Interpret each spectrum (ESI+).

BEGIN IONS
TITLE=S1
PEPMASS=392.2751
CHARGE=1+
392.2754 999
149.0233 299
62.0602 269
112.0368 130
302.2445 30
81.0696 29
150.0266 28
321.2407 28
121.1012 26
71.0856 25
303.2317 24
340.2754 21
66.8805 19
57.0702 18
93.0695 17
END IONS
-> Likely formula C21H39NO4 ([M+Na]+, ion C21H39NNaO4+). Confidence 0.94. Observed at 6.6 min.
Assigned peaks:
57.0702: C4H9+
62.0602: C2H8NO+
71.0856: C5H11+
81.0696: C6H9+
93.0695: C7H9+
112.0368: C3H7NNaO2+
121.1012: C9H13+
302.2445: C18H33NNaO+ (loss of C3H6O3)
303.2317: C20H31O2+ (loss of CH8NNaO2)
392.2754: C21H39NNaO4+ (precursor)

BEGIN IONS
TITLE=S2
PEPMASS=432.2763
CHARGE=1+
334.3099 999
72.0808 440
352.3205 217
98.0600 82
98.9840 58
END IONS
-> Tentative formulas, best first: C22H42NO5S+ 0.90. If right, neutral C22H41NO5S, [M+H]+. Assuming C22H42NO5S+: fragments: 352.3205 C22H42NO2+, 334.3099 C22H40NO+, 98.0600 C5H8NO+, 72.0808 C4H10N+. Mass differences fit SO3 to 352.3205. Observed at 6.8 min.

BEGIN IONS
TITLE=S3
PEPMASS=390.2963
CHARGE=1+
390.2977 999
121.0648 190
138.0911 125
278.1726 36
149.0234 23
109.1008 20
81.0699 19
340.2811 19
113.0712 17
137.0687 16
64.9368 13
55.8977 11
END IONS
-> Fragments with one fitting formula: 138.0911 C8H12NO+, 121.0648 C8H9O+, 113.0712 C5H9N2O+, 109.1008 C8H13+, 81.0699 C6H9+. Observed at 6.8 min.

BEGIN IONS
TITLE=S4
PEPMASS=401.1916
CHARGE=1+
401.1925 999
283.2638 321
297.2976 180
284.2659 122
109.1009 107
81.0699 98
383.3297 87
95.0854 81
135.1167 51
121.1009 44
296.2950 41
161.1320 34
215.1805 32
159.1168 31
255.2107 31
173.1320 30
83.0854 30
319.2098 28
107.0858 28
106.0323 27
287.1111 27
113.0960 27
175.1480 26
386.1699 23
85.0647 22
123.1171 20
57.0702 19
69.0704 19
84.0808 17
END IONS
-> Tentative composition C21H30NaO6+. Observed at 6.8 min.

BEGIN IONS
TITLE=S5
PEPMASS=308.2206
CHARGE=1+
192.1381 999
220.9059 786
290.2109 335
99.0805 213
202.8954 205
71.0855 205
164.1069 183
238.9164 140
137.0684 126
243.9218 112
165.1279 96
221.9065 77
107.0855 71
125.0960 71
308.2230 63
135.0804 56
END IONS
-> Tentative composition C18H30NO3+. Confidence 0.87. Observed at 6.8 min.
Assigned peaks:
71.0855: C5H11+
99.0805: C6H11O+
107.0855: C8H11+
125.0960: C8H13O+
135.0804: C9H11O+
164.1069: C10H14NO+
165.1279: C11H17O+
192.1381: C12H18NO+
290.2109: C18H28NO2+ (loss of H2O)
308.2230: C18H30NO3+ (precursor)

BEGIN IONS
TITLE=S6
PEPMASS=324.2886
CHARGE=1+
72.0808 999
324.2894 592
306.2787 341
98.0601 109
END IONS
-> A weak lead: FA 16:1;O amide of pyrrolidine, C20H37NO2, [M+H]+. Confidence 0.60. Observed at 6.9 min.
Assigned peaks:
72.0808: C4H10N+
98.0601: C5H8NO+
306.2787: C20H36NO+ (loss of H2O)
324.2894: C20H38NO2+ (precursor)

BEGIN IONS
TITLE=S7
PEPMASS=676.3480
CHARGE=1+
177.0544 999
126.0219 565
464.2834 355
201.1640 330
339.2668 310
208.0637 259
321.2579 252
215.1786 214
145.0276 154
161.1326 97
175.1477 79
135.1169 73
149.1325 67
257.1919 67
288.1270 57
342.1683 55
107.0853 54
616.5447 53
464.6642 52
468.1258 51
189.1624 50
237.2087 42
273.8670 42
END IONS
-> [M+H]+ of C36H53NO9S; best candidate, uncertain: COc1cc(C=CC(=O)OC2CCC3(C)C(C2)CC(O)C2C3CCC3(C)C(C(C)CCC(=O)NCCS(=O)(=O)O)CCC23)ccc1O. Likely class: Steroids and steroid derivatives. Confidence 0.68. Observed at 7.0 min.
Structure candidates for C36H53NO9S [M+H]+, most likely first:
COc1cc(C=CC(=O)OC2CCC3(C)C(C2)CC(O)C2C3CCC3(C)C(C(C)CCC(=O)NCCS(=O)(=O)O)CCC23)ccc1O, p=0.68
not listed, p=0.32
Assigned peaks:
107.0853: C8H11+
126.0219: C2H8NO3S+
135.1169: C10H15+
145.0276: C9H5O2+
149.1325: C11H17+
161.1326: C12H17+
175.1477: C13H19+
177.0544: C10H9O3+
201.1640: C15H21+
208.0637: C7H14NO4S+
215.1786: C16H23+
288.1270: C13H22NO4S+
321.2579: C24H33+
339.2668: C24H35O+
342.1683: C20H24NO4+

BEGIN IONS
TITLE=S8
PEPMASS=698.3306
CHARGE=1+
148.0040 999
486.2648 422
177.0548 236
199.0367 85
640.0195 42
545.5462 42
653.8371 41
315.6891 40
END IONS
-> Tentative composition C36H53NNaO9S+. Confidence 0.54. Observed at 7.0 min.
Structure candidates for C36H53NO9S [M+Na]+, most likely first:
COc1cc(C=CC(=O)OC2CCC3(C)C(C2)CC(O)C2C3CCC3(C)C(C(C)CCC(=O)NCCS(=O)(=O)O)CCC23)ccc1O, p=0.29
not listed, p=0.71
Assigned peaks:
148.0040: C2H7NNaO3S+
177.0548: C10H9O3+
199.0367: C10H8NaO3+

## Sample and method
Source: Nasua nasua
MS platform: Q Exactive
Sample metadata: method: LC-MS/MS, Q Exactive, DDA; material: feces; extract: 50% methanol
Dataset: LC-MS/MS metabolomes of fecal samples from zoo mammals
